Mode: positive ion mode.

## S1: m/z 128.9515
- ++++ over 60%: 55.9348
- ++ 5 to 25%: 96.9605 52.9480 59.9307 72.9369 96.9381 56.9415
Likely inorganic or metal-containing ion.

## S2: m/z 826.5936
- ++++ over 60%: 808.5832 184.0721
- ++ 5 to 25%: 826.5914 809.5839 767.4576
Ion C46H85NO9P+, likely [M+H]+ of C46H84NO9P; structure open. Likely class: Glycerophospholipids.
Assigned peaks: 184.0721 = C5H15NO4P+; 808.5832 = C46H83NO8P+ (H2O lost); 826.5914 = C46H85NO9P+ precursor

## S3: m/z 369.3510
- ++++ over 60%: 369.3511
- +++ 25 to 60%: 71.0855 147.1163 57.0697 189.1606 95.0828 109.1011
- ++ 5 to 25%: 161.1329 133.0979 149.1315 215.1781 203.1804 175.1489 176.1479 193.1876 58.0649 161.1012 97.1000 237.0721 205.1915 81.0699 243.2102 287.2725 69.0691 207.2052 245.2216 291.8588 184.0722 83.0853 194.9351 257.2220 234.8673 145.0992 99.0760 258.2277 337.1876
Composition C27H45+; not identified further.

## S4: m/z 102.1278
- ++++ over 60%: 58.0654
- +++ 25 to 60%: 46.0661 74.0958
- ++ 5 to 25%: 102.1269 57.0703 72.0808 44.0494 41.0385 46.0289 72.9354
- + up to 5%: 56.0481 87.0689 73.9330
Likely Triethylamine, CCN(CC)CC (C6H15N, [M+H]+). Likely class: Organonitrogen compounds.
Assigned peaks: 41.0385 = C3H5+ (C3H11N lost); 44.0494 = C2H6N+ (C4H10 lost); 57.0703 = C4H9+ (C2H7N lost); 58.0654 = C3H8N+ (C3H8 lost); 72.0808 = C4H10N+ (C2H6 lost); 74.0958 = C4H12N+ (C2H4 lost); 102.1269 = C6H16N+ precursor
Candidates for C6H15N [M+H]+, with the chance of each: Triethylamine, CCN(CC)CC, p=0.80; something else, p=0.20

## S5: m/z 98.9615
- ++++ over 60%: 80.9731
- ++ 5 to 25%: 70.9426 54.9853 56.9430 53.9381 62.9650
Likely inorganic or metal-containing ion.

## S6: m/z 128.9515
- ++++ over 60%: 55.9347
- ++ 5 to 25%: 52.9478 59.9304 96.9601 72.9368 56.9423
Likely inorganic or metal-containing ion.

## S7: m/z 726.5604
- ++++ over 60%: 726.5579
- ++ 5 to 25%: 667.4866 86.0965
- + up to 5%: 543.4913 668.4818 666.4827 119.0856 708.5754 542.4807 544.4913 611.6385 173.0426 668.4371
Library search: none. Formula: undetermined. Precursor loses C3H9N to 667.4866. Low-mass fragments fit 119.0856 C9H11+, 86.0965 C5H12N+.

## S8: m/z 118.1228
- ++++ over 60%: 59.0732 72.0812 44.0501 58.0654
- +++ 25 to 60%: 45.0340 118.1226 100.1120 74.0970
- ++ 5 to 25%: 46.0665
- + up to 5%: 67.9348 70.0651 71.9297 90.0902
Likely N,N-Diethylethanolamine, CCN(CC)CCO (C6H15NO, [M+H]+). Likely class: Organonitrogen compounds.
Assigned peaks: 44.0501 = C2H6N+ (C4H10O lost); 45.0340 = C2H5O+ (C4H11N lost); 58.0654 = C3H8N+ (C3H8O lost); 70.0651 = C4H8N+ (C2H8O lost); 72.0812 = C4H10N+ (C2H6O lost); 74.0970 = C4H12N+ (C2H4O lost); 90.0902 = C4H12NO+ (C2H4 lost); 100.1120 = C6H14N+ (H2O lost); 118.1226 = C6H16NO+ precursor
Candidates for C6H15NO [M+H]+, with the chance of each: N,N-Diethylethanolamine, CCN(CC)CCO, p=0.80; something else, p=0.20

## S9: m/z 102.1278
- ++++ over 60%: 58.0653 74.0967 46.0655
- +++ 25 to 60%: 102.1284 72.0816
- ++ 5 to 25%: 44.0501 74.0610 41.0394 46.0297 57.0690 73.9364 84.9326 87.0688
Likely Triethylamine, CCN(CC)CC (C6H15N, [M+H]+). Likely class: Organonitrogen compounds.
Assigned peaks: 41.0394 = C3H5+ (C3H11N lost); 44.0501 = C2H6N+ (C4H10 lost); 46.0655 = C2H8N+ (C4H8 lost); 57.0690 = C4H9+ (C2H7N lost); 58.0653 = C3H8N+ (C3H8 lost); 72.0816 = C4H10N+ (C2H6 lost); 74.0967 = C4H12N+ (C2H4 lost); 102.1284 = C6H16N+ precursor
Candidates for C6H15N [M+H]+, with the chance of each: Triethylamine, CCN(CC)CC, p=0.80; something else, p=0.20

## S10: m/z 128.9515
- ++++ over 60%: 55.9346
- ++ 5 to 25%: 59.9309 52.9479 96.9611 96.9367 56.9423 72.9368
Likely inorganic or metal-containing ion.

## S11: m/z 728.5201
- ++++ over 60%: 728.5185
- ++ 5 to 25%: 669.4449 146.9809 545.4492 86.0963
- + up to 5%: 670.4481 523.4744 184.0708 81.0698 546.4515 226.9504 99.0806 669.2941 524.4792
Ion C38H76NNaO8P+, likely [M+Na]+ of C38H76NO8P; structure open. Likely class: Glycerophospholipids.
Assigned peaks: 81.0698 = C6H9+; 86.0963 = C5H12N+; 99.0806 = C6H11O+; 146.9809 = C2H5NaO4P+; 669.4449 = C35H67NaO8P+ (C3H9N lost); 728.5185 = C38H76NNaO8P+ precursor

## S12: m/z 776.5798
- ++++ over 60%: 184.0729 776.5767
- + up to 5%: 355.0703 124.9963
Ion C42H83NO9P+, likely [M+H]+ of C42H82NO9P; structure open. Likely class: Glycerophospholipids.
Assigned peaks: 184.0729 = C5H15NO4P+; 776.5767 = C42H83NO9P+ precursor

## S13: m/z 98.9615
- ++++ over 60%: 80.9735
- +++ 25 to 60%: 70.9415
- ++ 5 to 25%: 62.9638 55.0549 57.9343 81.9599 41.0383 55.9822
Likely inorganic or metal-containing ion.

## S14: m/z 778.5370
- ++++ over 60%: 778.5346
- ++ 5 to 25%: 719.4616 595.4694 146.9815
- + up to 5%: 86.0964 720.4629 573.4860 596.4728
Tentatively the lipid PC 36:6 (C44H76NO8P, [M+H]+). This spectrum alone may not be enough to confirm it.
Assigned peaks: 86.0964 = C5H12N+; 573.4860 = C37H65O4+; 719.4616 = C41H68O8P+ (C3H9N lost); 778.5346 = C44H77NO8P+ precursor

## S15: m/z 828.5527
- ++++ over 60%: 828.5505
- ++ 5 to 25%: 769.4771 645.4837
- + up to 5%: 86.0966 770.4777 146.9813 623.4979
Ion C46H80NNaO8P+, likely [M+Na]+ of C46H80NO8P; structure open. Likely class: Glycerophospholipids.
Assigned peaks: 86.0966 = C5H12N+; 146.9813 = C2H5NaO4P+; 769.4771 = C43H71NaO8P+ (C3H9N lost); 828.5505 = C46H80NNaO8P+ precursor

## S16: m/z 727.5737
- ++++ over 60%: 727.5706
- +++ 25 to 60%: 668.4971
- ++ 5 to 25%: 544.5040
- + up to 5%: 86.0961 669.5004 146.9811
Ion C39H81N2NaO6P+, likely [M+Na]+ of C39H81N2O6P; structure open.
Assigned peaks: 86.0961 = C5H12N+; 146.9811 = C2H5NaO4P+; 544.5040 = C34H67NNaO2+; 668.4971 = C36H72NNaO6P+ (C3H9N lost); 727.5706 = C39H81N2NaO6P+ precursor

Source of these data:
Source: Homo sapiens
Acquired on: 6545 Q-TOF LC/MS
Data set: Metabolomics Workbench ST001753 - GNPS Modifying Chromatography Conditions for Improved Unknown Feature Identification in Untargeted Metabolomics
Tags: GNPS
